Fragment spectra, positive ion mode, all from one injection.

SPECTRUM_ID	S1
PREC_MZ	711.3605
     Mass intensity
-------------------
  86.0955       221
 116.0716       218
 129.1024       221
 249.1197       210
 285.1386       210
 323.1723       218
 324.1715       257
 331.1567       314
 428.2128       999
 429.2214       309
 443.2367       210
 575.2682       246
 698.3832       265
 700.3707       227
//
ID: By mass alone: 129.1024 C6H13N2O+, 86.0955 C5H12N+. Formula: undetermined. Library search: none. RT 193 s.

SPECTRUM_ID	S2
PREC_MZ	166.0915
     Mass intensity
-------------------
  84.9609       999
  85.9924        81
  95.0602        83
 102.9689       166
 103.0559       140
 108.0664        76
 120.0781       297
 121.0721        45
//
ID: Formula: undetermined. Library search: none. RT 284 s.

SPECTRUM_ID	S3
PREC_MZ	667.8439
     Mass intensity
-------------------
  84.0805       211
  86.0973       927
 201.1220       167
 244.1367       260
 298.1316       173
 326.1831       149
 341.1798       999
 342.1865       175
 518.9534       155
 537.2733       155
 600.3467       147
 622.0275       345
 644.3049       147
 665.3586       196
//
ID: By mass alone: 86.0973 C5H12N+, 84.0805 C5H10N+. Formula: undetermined. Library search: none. RT 198 s.

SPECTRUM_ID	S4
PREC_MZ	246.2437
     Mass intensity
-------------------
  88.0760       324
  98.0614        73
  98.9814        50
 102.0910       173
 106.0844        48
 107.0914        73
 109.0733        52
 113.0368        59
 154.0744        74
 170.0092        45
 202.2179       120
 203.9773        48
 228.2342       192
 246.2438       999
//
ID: Ion formula probably C14H32NO2+. RT 218 s.

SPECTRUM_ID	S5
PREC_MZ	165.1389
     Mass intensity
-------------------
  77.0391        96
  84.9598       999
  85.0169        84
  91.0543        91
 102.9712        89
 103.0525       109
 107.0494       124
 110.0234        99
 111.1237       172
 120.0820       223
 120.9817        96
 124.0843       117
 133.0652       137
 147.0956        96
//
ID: Losses from the precursor: C2H7N to 120.0820. By mass alone: 91.0543 C7H7+, 77.0391 C6H5+. Formula: undetermined. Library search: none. RT 267 s.

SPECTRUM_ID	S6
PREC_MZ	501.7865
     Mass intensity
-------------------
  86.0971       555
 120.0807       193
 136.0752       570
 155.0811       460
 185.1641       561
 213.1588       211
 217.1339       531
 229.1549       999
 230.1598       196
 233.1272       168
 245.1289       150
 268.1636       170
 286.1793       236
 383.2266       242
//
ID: By mass alone: 120.0807 C8H10N+, 86.0971 C5H12N+. Formula: undetermined. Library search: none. RT 200 s.

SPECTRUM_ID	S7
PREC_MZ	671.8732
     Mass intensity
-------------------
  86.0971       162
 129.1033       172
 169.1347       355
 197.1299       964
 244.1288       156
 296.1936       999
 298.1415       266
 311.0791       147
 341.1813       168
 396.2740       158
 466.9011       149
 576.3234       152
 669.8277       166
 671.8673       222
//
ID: By mass alone: 86.0971 C5H12N+. Formula: undetermined. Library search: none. RT 206 s.

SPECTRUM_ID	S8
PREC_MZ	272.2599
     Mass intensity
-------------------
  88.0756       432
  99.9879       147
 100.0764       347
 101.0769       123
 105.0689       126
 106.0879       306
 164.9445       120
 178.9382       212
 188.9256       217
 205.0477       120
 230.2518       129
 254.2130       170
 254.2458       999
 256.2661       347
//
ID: Ion formula probably C16H34NO2+. RT 272 s.

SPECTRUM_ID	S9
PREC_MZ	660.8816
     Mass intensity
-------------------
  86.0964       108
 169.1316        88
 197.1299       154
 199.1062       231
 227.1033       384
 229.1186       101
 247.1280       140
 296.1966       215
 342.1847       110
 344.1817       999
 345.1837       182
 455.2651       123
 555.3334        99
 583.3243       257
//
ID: By mass alone: 86.0964 C5H12N+. Formula: undetermined. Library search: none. RT 206 s.

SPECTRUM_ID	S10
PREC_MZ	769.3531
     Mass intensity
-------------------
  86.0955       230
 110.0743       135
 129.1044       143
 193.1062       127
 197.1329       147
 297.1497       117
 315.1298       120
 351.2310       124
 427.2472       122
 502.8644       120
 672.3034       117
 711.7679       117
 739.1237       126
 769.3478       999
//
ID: C39H50N6NaO9+; most likely C39H50N6O9 as [M+Na]+. No structure assigned. Another ion of the same compound would help confirm this. RT 210 s.
Peaks:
86.0955: C5H12N+
197.1329: C15H17+
297.1497: C19H21O3+
769.3478: C39H50N6NaO9+ precursor

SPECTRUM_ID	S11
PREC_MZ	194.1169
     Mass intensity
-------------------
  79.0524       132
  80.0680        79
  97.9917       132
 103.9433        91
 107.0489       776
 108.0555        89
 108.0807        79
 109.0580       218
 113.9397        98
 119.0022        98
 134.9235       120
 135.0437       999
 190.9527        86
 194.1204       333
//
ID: The ion is C11H16NO2+. This scan alone may not settle the call. RT 266 s.
Peaks:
107.0489: C7H7O+ (C4H9NO lost)
108.0807: C7H10N+ (C4H6O2 lost)
135.0437: C8H7O2+ (C3H9N lost)

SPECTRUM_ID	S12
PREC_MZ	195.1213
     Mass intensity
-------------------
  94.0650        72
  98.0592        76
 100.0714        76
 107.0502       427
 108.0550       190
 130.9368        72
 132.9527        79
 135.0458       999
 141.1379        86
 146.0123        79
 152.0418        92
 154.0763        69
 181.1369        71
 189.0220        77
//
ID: Ion formula probably C11H16NO2+. The selected precursor is its M+1 isotope peak. RT 264 s.

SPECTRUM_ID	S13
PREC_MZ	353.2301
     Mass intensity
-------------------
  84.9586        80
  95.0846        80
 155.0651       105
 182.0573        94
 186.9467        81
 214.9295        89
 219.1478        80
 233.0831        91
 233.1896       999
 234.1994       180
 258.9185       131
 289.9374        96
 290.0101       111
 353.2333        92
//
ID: Ion formula probably C20H33O5+. This scan alone may not settle the call. RT 246 s.
Peaks:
95.0846: C7H11+
233.1896: C16H25O+
353.2333: C20H33O5+ precursor

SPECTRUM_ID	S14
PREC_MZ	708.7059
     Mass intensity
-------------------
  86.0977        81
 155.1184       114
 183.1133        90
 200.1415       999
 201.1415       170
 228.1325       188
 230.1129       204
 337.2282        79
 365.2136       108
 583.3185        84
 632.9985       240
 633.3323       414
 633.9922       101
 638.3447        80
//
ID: By mass alone: 155.1184 C8H15N2O+. Formula: undetermined. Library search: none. RT 211 s.

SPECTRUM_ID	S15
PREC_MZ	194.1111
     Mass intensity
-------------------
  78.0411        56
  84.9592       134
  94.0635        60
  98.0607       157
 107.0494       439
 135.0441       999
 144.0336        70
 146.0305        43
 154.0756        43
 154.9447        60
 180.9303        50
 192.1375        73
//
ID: Formula: undetermined. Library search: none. RT 261 s.

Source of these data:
Organism or sample type: Cutibacterium acnes
Instrument: maXis
Preparation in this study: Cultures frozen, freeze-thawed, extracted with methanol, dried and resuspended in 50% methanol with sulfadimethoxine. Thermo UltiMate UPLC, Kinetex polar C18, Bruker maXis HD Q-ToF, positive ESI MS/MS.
Material: bacterial culture
Method: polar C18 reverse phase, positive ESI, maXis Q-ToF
Time: 72 h anaerobic incubation
Strain: Propionibacterium acnes HL002PA3
Medium: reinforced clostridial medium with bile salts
Extract: methanol
Data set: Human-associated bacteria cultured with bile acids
